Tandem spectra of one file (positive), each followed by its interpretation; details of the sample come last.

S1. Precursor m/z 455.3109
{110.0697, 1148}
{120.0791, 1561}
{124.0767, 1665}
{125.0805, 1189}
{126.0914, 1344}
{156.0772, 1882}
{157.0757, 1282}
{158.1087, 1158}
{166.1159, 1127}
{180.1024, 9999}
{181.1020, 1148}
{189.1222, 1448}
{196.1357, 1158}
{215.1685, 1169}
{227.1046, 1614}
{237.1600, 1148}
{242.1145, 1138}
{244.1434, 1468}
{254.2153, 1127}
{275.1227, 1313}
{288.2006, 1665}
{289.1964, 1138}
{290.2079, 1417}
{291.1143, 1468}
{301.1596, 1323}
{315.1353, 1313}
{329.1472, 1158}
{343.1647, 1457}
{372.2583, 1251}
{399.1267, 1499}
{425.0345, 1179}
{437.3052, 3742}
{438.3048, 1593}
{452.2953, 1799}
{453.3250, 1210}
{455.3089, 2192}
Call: By mass alone: 156.0772 C6H10N3O2+, 124.0767 C7H10NO+. Observed at 5.4 min.

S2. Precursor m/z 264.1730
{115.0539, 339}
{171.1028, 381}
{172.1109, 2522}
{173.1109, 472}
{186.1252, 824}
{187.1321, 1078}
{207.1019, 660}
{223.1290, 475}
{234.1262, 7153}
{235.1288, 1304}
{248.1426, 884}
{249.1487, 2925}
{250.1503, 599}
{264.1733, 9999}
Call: Losses from the precursor: C6H6 to 186.1252. Observed at 5.1 min.

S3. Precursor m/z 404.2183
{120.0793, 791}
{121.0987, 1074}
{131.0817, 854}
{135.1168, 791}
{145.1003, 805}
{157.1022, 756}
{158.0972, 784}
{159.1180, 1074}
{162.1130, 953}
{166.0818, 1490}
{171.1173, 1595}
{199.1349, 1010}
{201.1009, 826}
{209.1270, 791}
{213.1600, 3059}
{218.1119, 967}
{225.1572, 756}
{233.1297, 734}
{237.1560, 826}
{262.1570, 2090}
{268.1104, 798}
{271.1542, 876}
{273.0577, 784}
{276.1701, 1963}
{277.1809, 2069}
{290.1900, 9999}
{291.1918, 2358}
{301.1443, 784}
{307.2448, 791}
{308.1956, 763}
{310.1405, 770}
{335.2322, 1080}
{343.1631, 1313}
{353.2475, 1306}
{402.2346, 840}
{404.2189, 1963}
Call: By mass alone: 171.1173 C13H15+, 159.1180 C12H15+, 158.0972 C11H12N+, 157.1022 C12H13+, 135.1168 C10H15+, 131.0817 C5H11N2O2+. Observed at 5.5 min.

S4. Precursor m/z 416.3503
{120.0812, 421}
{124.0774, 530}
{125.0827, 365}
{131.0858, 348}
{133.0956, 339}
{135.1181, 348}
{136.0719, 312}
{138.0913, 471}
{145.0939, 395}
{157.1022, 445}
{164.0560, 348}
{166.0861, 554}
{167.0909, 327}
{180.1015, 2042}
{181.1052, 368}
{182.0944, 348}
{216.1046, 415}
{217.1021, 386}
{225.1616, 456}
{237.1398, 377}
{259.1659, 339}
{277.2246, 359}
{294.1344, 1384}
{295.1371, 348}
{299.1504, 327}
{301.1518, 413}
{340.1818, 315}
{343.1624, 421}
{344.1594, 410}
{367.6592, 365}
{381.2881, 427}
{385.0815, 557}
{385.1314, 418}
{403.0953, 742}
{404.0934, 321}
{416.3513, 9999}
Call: By mass alone: 157.1022 C12H13+, 135.1181 C10H15+, 131.0858 C10H11+, 120.0812 C8H10N+. Observed at 5.6 min.

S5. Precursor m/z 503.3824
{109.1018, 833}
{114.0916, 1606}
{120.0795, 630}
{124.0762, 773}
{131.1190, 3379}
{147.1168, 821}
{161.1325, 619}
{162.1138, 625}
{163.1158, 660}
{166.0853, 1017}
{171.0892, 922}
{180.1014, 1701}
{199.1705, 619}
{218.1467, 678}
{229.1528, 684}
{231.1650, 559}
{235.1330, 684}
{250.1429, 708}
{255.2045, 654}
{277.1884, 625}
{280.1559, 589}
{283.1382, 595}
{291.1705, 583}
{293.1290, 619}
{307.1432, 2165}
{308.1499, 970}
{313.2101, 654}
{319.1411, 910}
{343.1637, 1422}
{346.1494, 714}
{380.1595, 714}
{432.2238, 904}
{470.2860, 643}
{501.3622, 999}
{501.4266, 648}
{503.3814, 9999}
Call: By mass alone: 162.1138 C7H16NO3+, 161.1325 C12H17+, 147.1168 C11H15+, 131.1190 C6H15N2O+, 109.1018 C8H13+. Observed at 5.6 min.

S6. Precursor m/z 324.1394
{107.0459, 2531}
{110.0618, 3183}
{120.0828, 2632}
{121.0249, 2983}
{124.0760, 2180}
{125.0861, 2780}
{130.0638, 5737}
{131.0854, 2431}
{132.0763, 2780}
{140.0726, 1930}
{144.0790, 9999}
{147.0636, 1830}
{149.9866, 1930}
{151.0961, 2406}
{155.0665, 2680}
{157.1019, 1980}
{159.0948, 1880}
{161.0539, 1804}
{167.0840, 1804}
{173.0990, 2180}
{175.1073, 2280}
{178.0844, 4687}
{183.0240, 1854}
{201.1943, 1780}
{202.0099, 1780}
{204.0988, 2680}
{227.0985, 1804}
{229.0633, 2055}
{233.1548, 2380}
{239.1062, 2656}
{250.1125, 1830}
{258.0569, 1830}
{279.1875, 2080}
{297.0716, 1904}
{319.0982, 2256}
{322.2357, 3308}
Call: By mass alone: 157.1019 C12H13+, 131.0854 C10H11+. Observed at 5.4 min.

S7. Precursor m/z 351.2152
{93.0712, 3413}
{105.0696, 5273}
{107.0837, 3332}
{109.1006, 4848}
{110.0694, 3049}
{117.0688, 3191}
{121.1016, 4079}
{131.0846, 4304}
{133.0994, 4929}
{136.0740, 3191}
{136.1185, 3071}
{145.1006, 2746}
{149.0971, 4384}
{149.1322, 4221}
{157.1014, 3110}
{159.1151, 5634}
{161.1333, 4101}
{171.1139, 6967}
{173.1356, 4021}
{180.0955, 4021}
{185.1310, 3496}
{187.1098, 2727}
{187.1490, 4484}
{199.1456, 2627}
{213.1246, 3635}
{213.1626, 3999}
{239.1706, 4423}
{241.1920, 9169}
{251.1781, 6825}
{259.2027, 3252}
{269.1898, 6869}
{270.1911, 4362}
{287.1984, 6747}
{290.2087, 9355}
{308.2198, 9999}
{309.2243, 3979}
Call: Losses from the precursor: CH2O2 + H2O to 287.1984. By mass alone: 161.1333 C12H17+, 157.1014 C12H13+, 149.1322 C11H17+, 149.0971 C10H13O+, 121.1016 C9H13+, 105.0696 C8H9+. Observed at 5.5 min.

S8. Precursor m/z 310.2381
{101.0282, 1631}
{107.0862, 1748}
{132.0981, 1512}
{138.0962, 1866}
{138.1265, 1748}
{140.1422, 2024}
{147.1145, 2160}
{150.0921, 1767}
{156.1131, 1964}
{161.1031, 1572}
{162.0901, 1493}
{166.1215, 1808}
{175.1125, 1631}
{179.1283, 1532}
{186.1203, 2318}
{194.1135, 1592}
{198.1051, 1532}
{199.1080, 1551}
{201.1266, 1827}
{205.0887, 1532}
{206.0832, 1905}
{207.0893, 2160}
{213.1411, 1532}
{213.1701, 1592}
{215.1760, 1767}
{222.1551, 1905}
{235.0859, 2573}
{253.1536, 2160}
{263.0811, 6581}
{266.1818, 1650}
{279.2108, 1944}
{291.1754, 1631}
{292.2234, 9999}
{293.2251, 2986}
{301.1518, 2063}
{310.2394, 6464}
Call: By mass alone: 150.0921 C9H12NO+, 107.0862 C8H11+. Observed at 5.2 min.

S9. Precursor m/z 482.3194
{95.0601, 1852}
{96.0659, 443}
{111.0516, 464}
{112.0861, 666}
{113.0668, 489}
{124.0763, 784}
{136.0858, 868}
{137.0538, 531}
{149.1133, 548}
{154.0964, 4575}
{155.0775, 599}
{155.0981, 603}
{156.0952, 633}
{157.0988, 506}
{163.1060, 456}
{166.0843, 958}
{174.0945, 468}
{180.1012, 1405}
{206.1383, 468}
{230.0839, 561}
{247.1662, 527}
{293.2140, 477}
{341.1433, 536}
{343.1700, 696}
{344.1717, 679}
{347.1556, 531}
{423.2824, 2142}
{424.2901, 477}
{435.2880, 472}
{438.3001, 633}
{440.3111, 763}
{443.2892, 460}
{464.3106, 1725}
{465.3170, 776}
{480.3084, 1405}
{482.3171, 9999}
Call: By mass alone: 124.0763 C7H10NO+, 95.0601 C5H7N2+. Observed at 5.3 min.

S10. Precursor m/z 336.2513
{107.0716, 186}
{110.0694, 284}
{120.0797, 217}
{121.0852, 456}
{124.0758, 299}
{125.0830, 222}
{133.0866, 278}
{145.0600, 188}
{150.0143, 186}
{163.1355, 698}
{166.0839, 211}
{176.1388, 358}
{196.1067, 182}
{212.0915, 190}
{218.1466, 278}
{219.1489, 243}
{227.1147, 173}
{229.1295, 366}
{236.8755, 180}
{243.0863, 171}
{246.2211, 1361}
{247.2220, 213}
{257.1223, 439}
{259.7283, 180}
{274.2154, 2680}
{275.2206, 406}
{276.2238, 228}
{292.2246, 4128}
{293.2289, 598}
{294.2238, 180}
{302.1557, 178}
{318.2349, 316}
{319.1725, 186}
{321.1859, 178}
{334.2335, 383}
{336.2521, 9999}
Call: Ranked ion formulas (unconfirmed): C15H34N3O5+ (score 0.26, explains 62%). By mass alone: 133.0866 C6H13O3+. Observed at 5.2 min.

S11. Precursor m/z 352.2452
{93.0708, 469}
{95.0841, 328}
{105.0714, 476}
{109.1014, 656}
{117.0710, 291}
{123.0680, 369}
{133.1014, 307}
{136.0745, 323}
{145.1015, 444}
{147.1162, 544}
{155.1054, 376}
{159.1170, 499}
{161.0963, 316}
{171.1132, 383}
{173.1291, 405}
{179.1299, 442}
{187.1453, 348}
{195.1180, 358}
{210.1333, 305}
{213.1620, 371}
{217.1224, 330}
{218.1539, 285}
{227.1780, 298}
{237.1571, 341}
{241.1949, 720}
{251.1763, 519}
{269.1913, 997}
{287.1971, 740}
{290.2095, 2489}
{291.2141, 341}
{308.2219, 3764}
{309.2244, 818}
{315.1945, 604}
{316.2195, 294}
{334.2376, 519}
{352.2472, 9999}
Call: By mass alone: 145.1015 C11H13+, 133.1014 C10H13+, 117.0710 C9H9+, 109.1014 C8H13+, 93.0708 C7H9+. Observed at 5.5 min.

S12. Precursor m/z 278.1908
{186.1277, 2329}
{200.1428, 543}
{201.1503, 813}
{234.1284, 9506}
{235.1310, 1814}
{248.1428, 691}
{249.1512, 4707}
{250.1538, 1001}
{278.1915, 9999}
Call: Best ion formula, uncertain: C20H24N+. This scan alone may not settle the call. (p = 0.88). Observed at 5.4 min.

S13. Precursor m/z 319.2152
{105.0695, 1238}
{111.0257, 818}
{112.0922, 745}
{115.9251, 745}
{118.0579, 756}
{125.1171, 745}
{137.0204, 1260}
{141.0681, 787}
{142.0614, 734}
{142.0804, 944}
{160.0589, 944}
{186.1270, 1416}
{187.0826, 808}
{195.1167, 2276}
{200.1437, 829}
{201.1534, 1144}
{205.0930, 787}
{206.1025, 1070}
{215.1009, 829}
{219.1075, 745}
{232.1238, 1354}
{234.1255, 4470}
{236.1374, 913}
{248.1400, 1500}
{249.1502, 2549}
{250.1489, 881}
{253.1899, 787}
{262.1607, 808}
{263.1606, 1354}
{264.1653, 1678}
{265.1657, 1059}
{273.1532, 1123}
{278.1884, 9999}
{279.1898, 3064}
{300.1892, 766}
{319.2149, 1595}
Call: By mass alone: 105.0695 C8H9+. Observed at 5.5 min.

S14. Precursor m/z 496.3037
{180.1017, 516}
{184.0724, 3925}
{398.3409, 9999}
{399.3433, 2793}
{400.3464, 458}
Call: Best ion formula, uncertain: C23H47NO8P+. This scan alone may not settle the call. Some main peaks are unassigned, so the spectrum may be mixed. Observed at 5.3 min.

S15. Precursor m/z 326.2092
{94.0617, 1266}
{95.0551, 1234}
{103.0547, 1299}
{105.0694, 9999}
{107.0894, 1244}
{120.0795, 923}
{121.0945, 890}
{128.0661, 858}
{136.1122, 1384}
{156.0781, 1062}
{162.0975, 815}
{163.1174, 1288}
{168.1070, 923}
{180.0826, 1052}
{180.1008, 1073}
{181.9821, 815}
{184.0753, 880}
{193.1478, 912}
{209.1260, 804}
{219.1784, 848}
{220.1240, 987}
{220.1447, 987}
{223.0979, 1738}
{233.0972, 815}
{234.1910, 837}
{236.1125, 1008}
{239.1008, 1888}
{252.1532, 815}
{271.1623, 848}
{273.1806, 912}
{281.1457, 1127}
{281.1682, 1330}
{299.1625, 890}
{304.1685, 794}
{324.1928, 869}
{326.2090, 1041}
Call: By mass alone: 136.1122 C9H14N+, 103.0547 C8H7+. Observed at 5.2 min.

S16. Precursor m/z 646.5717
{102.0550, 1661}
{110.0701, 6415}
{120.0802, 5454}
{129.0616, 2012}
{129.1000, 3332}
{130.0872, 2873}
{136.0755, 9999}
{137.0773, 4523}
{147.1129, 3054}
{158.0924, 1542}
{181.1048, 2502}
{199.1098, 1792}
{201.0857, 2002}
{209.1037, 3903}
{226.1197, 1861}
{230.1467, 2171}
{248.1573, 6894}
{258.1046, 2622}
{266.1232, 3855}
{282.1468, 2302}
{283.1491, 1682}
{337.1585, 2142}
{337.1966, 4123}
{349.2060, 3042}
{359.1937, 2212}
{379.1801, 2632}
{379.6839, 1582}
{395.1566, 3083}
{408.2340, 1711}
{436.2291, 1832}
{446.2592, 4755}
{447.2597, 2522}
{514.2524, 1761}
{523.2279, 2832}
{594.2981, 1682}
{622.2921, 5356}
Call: By mass alone: 158.0924 C6H12N3O2+, 147.1129 C6H15N2O2+, 130.0872 C6H12NO2+, 102.0550 C4H8NO2+. Observed at 5.6 min.

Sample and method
Organisms in the study include: Homo sapiens, Rattus norvegicus
MS platform: maXis
Preparation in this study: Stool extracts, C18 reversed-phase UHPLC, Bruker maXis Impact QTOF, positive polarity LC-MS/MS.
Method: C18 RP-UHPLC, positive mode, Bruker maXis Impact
Material: stool
Data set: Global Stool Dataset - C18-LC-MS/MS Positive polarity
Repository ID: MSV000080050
